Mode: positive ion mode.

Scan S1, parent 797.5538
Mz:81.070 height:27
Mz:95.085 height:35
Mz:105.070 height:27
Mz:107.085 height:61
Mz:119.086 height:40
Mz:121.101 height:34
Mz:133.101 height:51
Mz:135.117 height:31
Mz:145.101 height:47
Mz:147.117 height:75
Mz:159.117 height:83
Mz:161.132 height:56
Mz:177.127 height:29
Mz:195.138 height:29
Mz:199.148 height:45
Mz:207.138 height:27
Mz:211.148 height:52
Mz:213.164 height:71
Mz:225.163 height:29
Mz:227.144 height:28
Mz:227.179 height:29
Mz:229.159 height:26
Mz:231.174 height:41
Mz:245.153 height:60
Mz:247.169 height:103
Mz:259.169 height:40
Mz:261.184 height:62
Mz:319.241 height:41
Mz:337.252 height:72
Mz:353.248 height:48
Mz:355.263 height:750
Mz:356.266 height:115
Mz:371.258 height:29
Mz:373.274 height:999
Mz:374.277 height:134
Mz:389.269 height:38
Small ions: 161.132 C12H17+, 159.117 C12H15+, 147.117 C11H15+, 133.101 C10H13+, 107.085 C8H11+. RT = 260 s

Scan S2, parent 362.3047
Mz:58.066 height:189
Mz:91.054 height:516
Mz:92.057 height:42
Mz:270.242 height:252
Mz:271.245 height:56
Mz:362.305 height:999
Fragment formulas: 270.242 C16H32NO2+, 91.054 C7H7+, 58.066 C3H8N+. [M]+ of C23H40NO2; probably C[N+](C)(CCCCCCCCCCCCCC(=O)O)Cc1ccccc1 or a near isomer. Likely class: Benzene and substituted derivatives. RT = 262 s.
Possible structures for C23H40NO2 [M]+ (probability): C[N+](C)(CCCCCCCCCCCCCC(=O)O)Cc1ccccc1: 77%; none of these: 23%

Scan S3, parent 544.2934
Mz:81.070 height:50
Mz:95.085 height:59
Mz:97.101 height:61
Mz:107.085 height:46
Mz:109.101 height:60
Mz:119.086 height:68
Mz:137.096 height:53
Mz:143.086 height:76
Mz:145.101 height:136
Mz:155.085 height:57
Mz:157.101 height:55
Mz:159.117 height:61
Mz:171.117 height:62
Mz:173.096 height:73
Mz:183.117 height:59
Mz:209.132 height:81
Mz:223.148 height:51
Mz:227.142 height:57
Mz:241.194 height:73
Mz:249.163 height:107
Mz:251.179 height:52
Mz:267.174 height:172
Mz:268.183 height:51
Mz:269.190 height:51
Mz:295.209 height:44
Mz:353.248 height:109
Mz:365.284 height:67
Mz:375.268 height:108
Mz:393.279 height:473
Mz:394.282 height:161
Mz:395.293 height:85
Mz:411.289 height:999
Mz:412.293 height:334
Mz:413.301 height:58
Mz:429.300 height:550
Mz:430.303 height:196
Main product ions: 267.174 C19H23O+, 145.101 C11H13+. Composition C27H46NO8S+; not identified further. RT = 257 s

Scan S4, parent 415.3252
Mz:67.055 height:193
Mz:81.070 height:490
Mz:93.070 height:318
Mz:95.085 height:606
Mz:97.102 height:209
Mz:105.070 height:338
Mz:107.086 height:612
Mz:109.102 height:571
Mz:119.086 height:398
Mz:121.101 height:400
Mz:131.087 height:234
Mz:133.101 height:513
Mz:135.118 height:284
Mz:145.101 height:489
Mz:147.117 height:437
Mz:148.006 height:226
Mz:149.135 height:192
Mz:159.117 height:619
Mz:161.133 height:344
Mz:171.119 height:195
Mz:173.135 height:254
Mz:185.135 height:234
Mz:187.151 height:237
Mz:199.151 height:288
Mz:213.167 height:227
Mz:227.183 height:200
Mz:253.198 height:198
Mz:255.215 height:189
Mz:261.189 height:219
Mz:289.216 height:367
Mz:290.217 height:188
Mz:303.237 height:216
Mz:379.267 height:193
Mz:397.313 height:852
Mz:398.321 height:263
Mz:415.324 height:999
Neutral losses: H2O to 397.313. Small ions: 159.117 C12H15+, 147.117 C11H15+, 145.101 C11H13+, 133.101 C10H13+, 109.102 C8H13+, 107.086 C8H11+, 95.085 C7H11+, 81.070 C6H9+. Candidate ion formulas, none certain: C24H47O3S+, score 0.33. RT = 253 s

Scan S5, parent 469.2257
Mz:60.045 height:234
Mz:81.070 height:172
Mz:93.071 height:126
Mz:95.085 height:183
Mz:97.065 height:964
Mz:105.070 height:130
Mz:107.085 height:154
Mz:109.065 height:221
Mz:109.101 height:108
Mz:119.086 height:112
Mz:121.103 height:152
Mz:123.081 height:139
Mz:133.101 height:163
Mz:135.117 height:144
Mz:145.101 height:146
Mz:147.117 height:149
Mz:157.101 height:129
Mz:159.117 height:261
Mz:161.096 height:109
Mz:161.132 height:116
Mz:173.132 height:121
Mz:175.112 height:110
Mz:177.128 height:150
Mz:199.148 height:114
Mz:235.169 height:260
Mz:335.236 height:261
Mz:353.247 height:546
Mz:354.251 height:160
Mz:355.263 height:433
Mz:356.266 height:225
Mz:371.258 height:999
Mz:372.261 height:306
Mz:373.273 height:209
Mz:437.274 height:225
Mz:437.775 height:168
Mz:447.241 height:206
Main product ions: 371.258 C24H35O3+, 159.117 C12H15+, 97.065 C6H9O+. Likely formula C24H36O7S ([M+H]+, ion C24H37O7S+). Likely class: Steroids and steroid derivatives. RT = 250 s

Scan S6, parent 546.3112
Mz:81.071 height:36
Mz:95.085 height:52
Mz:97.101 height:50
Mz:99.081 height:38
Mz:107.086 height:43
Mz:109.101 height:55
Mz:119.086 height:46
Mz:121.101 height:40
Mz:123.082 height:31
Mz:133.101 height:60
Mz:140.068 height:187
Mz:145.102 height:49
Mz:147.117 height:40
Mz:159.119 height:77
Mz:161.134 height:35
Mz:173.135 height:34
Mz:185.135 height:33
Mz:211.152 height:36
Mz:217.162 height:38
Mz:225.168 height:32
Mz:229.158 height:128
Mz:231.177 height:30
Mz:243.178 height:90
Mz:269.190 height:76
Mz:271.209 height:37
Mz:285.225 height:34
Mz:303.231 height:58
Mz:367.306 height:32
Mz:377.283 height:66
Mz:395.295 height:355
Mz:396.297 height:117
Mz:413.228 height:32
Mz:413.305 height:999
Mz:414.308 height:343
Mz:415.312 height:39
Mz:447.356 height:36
Fragment formulas: 243.178 C14H27OS+, 229.158 C16H21O+. Best ion formula, uncertain: C27H48NO8S+. RT = 262 s

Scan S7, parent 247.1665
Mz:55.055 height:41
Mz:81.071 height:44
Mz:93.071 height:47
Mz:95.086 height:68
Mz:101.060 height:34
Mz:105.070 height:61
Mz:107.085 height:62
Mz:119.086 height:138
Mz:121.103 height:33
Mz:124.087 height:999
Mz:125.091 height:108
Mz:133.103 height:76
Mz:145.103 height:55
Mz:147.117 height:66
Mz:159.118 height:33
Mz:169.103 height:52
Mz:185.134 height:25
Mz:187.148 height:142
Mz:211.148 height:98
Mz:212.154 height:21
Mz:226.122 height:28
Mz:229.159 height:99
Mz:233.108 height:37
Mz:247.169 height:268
Best ion formula, uncertain: C11H23N2O4+. This spectrum alone may not be enough to confirm it. RT = 259 s

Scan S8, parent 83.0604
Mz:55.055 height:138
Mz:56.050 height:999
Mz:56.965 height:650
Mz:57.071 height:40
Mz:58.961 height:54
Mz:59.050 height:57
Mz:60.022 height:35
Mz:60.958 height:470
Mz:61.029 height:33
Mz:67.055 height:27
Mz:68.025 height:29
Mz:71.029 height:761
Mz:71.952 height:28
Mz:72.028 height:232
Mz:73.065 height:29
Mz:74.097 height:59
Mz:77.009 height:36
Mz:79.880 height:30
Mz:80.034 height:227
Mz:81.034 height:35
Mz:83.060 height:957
Neutral losses: HCN to 56.050. Composition C4H7N2+; not identified further. This scan alone may not settle the call. Some main peaks are unassigned, so the spectrum may be mixed. RT = 254 s

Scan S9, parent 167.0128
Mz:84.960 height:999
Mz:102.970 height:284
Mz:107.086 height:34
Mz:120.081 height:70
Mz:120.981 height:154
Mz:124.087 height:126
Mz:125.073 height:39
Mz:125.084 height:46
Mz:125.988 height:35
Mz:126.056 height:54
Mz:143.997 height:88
Reads as inorganic or metal-containing ion. RT = 256 s

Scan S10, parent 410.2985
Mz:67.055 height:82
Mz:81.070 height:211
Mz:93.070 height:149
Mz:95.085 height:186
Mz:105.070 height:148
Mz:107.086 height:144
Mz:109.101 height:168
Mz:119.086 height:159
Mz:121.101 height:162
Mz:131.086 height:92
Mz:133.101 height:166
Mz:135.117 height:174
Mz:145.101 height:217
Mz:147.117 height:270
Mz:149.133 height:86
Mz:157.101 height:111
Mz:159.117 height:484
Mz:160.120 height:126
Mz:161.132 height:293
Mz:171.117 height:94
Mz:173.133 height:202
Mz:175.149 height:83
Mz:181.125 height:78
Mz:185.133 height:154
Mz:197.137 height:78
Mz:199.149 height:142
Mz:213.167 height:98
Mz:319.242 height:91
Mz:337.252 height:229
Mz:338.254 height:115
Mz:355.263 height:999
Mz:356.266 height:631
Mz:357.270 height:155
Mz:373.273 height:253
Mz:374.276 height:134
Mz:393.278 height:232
Neutral losses: 2 H2O to 374.276, 3 H2O to 356.266. [M+H]+ of C24H40O5; probably Muricholic acid, CC(CCC(=O)O)C1CCC2C3C(O)C(O)C4CC(O)CCC4(C)C3CCC12C or a near isomer. Likely class: Steroids and steroid derivatives. The selected precursor is its M+1 isotope peak. RT = 255 s

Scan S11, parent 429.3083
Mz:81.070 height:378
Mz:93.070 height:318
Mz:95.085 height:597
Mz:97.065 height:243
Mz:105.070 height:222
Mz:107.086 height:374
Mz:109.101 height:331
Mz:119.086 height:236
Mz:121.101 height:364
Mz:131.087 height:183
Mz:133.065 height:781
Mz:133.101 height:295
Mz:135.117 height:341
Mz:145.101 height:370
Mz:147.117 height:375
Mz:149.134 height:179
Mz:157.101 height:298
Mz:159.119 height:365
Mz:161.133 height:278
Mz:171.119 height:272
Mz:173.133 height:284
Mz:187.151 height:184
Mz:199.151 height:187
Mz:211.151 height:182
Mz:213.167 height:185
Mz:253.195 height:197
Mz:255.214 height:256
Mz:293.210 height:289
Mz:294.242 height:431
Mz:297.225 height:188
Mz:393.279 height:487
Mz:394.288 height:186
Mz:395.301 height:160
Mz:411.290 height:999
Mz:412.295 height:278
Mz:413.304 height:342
Small ions: 147.117 C11H15+, 145.101 C11H13+, 135.117 C10H15+, 121.101 C9H13+, 109.101 C8H13+, 107.086 C8H11+, 95.085 C7H11+, 81.070 C6H9+. RT = 253 s

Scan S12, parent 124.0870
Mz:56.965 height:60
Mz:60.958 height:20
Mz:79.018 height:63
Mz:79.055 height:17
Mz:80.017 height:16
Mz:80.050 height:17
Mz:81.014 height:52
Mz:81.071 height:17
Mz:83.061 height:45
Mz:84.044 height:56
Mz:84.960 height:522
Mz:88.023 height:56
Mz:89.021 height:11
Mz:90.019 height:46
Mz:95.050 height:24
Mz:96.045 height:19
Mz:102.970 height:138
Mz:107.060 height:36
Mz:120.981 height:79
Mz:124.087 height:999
Best ion formula, uncertain: C6H10N3+. This spectrum alone may not be enough to confirm it. RT = 256 s

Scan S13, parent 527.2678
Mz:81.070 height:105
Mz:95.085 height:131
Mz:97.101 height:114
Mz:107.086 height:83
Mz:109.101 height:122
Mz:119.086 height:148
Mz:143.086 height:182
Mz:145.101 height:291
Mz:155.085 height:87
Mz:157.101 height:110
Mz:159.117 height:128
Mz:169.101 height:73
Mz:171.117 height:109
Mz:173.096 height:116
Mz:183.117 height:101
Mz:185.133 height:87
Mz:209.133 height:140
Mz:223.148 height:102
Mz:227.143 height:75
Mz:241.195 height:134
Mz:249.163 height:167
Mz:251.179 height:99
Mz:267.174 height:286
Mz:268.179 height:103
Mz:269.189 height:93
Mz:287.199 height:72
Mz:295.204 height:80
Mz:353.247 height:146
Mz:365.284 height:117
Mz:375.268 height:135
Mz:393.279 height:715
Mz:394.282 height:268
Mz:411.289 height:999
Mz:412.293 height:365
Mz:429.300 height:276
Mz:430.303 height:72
Fragments: 429.300 C27H41O4+, 267.174 C19H23O+, 145.101 C11H13+. Likely formula C27H42O8S ([M+H]+, ion C27H43O8S+). Likely class: Steroids and steroid derivatives. RT = 257 s

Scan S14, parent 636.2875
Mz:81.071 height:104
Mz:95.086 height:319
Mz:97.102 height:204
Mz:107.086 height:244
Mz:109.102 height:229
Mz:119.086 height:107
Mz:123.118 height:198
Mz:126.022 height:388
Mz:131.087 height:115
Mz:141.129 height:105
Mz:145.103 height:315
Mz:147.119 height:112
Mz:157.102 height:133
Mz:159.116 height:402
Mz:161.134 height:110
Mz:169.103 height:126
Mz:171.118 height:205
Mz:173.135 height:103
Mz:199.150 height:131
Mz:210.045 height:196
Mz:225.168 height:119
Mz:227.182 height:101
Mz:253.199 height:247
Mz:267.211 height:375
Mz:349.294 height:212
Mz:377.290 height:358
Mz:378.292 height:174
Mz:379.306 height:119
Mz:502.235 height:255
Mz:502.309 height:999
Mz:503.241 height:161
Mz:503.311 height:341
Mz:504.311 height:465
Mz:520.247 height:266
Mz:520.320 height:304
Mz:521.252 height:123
Best ion formula, uncertain: C29H50NO10S2+. This scan alone may not settle the call. RT = 252 s

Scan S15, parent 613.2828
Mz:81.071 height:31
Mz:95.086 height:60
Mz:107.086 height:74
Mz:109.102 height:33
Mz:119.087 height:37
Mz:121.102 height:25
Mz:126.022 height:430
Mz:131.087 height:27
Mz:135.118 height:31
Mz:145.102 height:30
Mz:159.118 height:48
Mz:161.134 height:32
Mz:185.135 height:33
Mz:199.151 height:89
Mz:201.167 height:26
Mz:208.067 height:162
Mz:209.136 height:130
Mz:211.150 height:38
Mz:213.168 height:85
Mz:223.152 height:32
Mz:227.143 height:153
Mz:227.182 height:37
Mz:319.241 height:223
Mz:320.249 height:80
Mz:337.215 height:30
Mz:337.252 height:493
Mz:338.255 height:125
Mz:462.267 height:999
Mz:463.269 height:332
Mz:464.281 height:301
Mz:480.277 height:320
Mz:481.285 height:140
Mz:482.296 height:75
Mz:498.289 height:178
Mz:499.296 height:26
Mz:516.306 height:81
Assigned ions: 498.289 C23H48NO6S2+, 462.267 C22H40NO9+, 227.143 C16H19O+, 126.022 C2H8NO3S+. Tentatively 3-Sulfocholyltaurine, CC(CCC(=O)NCCS(=O)(=O)O)C1CCC2C3C(O)CC4CC(OS(=O)(=O)O)CCC4(C)C3CC(O)C12C or a related isomer (C26H45NO10S2, [M+NH4]+). Likely class: Steroids and steroid derivatives. RT = 252 s.
Possible structures for C26H45NO10S2 [M+NH4]+ (probability): 3-Sulfocholyltaurine, CC(CCC(=O)NCCS(=O)(=O)O)C1CCC2C3C(O)CC4CC(OS(=O)(=O)O)CCC4(C)C3CC(O)C12C: 28%; CC(CCC(=O)NCCS(=O)(=O)O)C1CCC2C3C(OS(=O)(=O)O)CC4CC(O)CCC4(C)C3CC(O)C12C: 14%; CC(CCC(=O)NCCS(=O)(=O)O)C1CCC2C3C(O)CC4CC(O)CCC4(C)C3CC(OS(=O)(=O)O)C12C (in silico): 3%; none of these: 55%

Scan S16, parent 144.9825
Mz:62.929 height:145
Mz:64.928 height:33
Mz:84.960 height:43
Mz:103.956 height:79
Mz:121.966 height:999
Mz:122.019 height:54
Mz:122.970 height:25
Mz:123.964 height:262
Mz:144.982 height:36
Reads as inorganic or metal-containing ion. RT = 261 s

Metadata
Organism or sample type: Mus musculus
Mass spectrometer: Q-Exactive
Preparation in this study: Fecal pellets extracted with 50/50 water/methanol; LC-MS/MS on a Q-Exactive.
This injection: material: feces; genotype: LDLR knockout; latitude and longitude as deposited: 32.84 N, 117.26 W; time: collection 11; cage: 8; dose: 6 weeks; medium: high-fat diet; treatment: room air control; extract: 50/50 water/methanol; setting: On counter
Title: Mouse Fecal Metabolites
Tags: Mouse, Fecal, Feces
